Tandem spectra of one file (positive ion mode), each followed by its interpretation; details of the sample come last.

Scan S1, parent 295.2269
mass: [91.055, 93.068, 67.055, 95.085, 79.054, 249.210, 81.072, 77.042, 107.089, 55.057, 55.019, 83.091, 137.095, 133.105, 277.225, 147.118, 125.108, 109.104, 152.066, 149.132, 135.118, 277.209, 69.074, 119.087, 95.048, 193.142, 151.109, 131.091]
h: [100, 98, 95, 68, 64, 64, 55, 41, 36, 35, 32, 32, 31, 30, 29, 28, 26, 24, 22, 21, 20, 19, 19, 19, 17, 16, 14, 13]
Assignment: Composition C18H31O3+; not identified further. Much of the strong signal is not assigned to this ion. Retention 22.6 min.

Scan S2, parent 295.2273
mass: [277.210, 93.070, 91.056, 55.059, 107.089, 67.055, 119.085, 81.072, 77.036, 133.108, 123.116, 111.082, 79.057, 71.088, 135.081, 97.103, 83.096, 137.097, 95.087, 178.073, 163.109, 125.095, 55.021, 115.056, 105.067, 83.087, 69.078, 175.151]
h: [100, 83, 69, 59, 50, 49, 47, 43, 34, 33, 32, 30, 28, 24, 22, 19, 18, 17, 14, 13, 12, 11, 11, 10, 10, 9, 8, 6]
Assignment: By mass alone: 111.082 C7H11O+, 93.070 C7H9+, 67.055 C5H7+. Retention 22.6 min.

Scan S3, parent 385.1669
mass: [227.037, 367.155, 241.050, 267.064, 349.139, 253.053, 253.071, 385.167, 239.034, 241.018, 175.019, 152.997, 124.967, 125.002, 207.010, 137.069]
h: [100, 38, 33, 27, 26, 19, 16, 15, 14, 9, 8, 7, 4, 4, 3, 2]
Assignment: Tentative formulas, best first: C20H22FN4O3+, score 0.27. Retention 22.6 min.

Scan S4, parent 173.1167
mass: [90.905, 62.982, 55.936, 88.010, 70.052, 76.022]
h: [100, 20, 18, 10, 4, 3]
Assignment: Tentative composition C9H17O3+. A better scan would help confirm this. Much of the strong signal is not assigned to this ion. Retention 22.8 min.

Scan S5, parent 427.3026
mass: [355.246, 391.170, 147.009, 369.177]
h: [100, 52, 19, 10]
assignment: ["C18H36NaO5+", null, null, null]
Assignment: Tentative composition C22H44NaO6+. Retention 22.7 min.
Ranked candidates for C22H44O6 [M+Na]+: 9,9-bis(tert-butylperoxy)tetradecanoic acid, CCCCCC(CCCCCCCC(=O)O)(OOC(C)(C)C)OOC(C)(C)C: 0.09 | 6,13-bis(tert-butylperoxy)-4-methyltridecanoic acid, CC(CCC(=O)O)CC(CCCCCCCOOC(C)(C)C)OOC(C)(C)C: 0.03 | not listed: 0.88

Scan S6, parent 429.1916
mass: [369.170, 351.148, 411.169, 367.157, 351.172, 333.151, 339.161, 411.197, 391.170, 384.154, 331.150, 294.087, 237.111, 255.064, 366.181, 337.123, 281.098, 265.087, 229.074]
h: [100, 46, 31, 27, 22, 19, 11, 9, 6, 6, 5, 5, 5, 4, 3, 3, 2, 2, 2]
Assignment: Mass differences fit C2H4O2 to 369.170, C6H6 to 351.148. Retention 22.6 min.

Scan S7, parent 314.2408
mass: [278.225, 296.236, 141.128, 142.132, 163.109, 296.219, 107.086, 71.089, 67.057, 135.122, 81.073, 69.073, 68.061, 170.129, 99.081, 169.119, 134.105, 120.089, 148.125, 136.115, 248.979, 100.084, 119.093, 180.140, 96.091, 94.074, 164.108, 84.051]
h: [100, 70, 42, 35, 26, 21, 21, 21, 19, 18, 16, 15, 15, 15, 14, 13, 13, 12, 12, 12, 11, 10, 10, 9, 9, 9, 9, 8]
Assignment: By mass alone: 107.086 C8H11+. Retention 22.8 min.

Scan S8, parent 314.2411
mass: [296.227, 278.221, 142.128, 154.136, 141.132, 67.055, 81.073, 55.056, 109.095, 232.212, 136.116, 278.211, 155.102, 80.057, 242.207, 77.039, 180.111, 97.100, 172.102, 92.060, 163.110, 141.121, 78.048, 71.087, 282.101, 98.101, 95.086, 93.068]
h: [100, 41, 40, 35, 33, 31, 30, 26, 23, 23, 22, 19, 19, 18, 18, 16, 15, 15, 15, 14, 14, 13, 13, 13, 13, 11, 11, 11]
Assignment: Mass differences fit 2 H2O to 278.221. By mass alone: 95.086 C7H11+, 77.039 C6H5+, 67.055 C5H7+. Retention 22.6 min.

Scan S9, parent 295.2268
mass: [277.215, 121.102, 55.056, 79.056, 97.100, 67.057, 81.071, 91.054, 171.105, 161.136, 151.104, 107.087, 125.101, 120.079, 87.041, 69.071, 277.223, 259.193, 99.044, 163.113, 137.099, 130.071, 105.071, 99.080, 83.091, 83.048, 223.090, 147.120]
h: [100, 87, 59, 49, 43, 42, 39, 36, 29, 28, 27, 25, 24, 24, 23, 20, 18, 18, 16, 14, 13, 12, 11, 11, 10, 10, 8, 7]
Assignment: By mass alone: 163.113 C11H15O+, 121.102 C9H13+, 105.071 C8H9+, 91.054 C7H7+, 81.071 C6H9+, 69.071 C5H9+. Possible markers: 91.054 (benzyl or tropylium). Retention 22.8 min.

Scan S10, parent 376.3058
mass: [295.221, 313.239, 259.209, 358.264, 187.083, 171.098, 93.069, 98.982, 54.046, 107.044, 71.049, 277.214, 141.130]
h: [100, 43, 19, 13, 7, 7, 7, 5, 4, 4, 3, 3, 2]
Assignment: Tentative composition C20H42NO5+. The call may need more than this one scan. Much of the strong signal is not assigned to this ion. Retention 22.6 min.

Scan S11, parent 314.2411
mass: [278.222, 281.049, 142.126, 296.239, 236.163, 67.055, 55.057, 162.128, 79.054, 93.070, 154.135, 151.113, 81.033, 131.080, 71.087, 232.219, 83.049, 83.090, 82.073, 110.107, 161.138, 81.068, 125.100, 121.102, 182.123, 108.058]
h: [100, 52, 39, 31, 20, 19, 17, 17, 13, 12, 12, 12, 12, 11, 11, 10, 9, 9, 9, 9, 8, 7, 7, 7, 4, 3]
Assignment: Mass differences fit 2 H2O to 278.222. By mass alone: 93.070 C7H9+, 67.055 C5H7+. Retention 22.5 min.

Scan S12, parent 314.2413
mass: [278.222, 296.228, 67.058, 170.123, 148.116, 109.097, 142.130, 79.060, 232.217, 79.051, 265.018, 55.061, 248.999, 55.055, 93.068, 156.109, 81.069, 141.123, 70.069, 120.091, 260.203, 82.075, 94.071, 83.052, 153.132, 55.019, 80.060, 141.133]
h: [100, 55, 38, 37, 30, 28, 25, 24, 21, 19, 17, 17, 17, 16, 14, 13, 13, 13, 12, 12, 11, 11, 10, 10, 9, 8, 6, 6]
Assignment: Mass differences fit 2 H2O to 278.222. By mass alone: 55.055 C4H7+, 55.019 C3H3O+. Retention 22.6 min.

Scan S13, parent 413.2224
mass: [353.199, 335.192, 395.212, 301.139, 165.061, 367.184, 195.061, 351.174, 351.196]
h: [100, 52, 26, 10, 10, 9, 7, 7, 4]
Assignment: Mass differences fit H2O to 395.212. Tentative formulas, best first: C24H30FN2O3+, score 0.14. Retention 22.6 min.

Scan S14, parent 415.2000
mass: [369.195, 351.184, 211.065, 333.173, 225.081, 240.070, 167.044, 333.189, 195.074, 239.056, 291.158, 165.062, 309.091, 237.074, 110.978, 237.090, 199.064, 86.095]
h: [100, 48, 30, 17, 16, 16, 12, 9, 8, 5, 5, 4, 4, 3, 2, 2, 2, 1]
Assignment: Mass differences fit CH2O2 to 369.195, CH2O2 + H2O to 351.184. Tentative formulas, best first: C18H31N4O5S+, score 0.11. Retention 22.8 min.

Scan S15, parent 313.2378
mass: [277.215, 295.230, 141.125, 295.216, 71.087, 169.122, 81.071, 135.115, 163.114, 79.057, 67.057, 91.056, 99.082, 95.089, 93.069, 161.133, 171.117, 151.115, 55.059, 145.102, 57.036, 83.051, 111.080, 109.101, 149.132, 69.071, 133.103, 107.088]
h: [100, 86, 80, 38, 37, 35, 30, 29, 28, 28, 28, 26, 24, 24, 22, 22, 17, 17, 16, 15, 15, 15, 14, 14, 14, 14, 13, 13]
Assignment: Tentative composition C18H33O4+. A better scan would help confirm this. Retention 22.8 min.

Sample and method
Source given for the study: vinegar
Acquired on: Agilent 5977B,  TripleTOF5600
Run details: material: commercial vinegar
Project: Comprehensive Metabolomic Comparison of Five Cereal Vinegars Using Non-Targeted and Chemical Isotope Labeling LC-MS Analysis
Tags: GC-MS, LC-MS
MassIVE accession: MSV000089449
